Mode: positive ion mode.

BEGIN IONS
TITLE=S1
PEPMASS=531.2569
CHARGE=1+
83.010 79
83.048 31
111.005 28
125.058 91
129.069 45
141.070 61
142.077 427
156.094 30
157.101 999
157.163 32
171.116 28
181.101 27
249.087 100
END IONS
Likely formula C27H40O9 ([M+Na]+, ion C27H40NaO9+). Another ion of the same compound would help confirm this. (p = 0.86). Eluted at 179 s.

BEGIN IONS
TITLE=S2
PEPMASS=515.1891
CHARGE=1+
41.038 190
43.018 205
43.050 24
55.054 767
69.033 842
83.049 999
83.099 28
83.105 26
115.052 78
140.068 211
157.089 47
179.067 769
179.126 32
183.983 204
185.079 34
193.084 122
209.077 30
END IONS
Likely formula C25H32O10 ([M+Na]+, ion C25H32NaO10+). This scan alone may not settle the call. (p = 0.90). Eluted at 179 s.

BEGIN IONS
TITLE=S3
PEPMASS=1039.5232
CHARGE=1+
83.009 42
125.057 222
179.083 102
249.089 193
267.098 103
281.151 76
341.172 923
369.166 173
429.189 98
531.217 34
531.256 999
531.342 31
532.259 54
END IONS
The ion is C54H80NaO18+. (p = 0.93). Eluted at 180 s.

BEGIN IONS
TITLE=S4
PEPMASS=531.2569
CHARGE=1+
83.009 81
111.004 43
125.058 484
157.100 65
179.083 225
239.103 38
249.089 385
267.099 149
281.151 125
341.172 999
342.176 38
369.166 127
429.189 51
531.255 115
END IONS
By mass alone: 157.100 C12H13+. Formula candidates: C27H40NaO9+ (score 0.29, explains 92%). Eluted at 181 s.

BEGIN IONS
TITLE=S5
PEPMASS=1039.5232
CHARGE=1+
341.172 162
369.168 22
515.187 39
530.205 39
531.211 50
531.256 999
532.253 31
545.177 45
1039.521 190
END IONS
The ion is C54H80NaO18+. Some main peaks are unassigned, so the spectrum may be mixed. Eluted at 182 s.

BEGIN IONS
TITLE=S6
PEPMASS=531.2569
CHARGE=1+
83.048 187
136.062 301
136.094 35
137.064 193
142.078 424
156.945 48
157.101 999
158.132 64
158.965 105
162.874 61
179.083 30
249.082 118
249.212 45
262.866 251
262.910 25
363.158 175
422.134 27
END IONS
Likely formula C27H40O9 ([M+Na]+, ion C27H40NaO9+). Another ion of the same compound would help confirm this. (p = 0.87). Eluted at 184 s.

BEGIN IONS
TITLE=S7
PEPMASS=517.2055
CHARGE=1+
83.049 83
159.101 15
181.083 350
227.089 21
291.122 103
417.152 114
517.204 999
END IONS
Likely formula C25H34O10 ([M+Na]+, ion C25H34NaO10+). (p = 0.87). Eluted at 185 s.
Chance of each structure for C25H34O10 [M+Na]+: 0.48 CC=C(C)C(=O)OC(c1cc(OC)c2c(c1)OCO2)C(C)OC(=O)C(C)(O)C(C)OC(=O)CCC; 0.09 CC=C(C)C(=O)OC(c1cc(OC)c2c(c1)OCO2)C(C)OC(=O)C(O)C(C)OC(=O)CC(C)C; 0.03 COc1cc(C(OC(=O)C=C(C)C)C(C)OC(=O)C(O)C(C)OC(=O)CC(C)C)cc2c1OCO2; 0.40 not listed

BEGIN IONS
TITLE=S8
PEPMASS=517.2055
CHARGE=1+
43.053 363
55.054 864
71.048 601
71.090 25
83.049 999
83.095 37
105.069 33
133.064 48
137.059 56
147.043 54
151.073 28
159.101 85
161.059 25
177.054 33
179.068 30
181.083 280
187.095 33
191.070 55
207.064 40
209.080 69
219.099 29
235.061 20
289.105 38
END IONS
[M+Na]+ of C25H34O10; best candidate, uncertain: CC=C(C)C(=O)OC(c1cc(OC)c2c(c1)OCO2)C(C)OC(=O)C(C)(O)C(C)OC(=O)CCC. (p = 0.57). Eluted at 185 s.
Chance of each structure for C25H34O10 [M+Na]+: 0.57 CC=C(C)C(=O)OC(c1cc(OC)c2c(c1)OCO2)C(C)OC(=O)C(C)(O)C(C)OC(=O)CCC; 0.43 not listed

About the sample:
Organism or sample type: Thapsia garganica
Preparation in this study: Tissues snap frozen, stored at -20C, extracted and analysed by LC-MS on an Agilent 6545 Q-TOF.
Data set: Thapsia Chemical Defense
Accession: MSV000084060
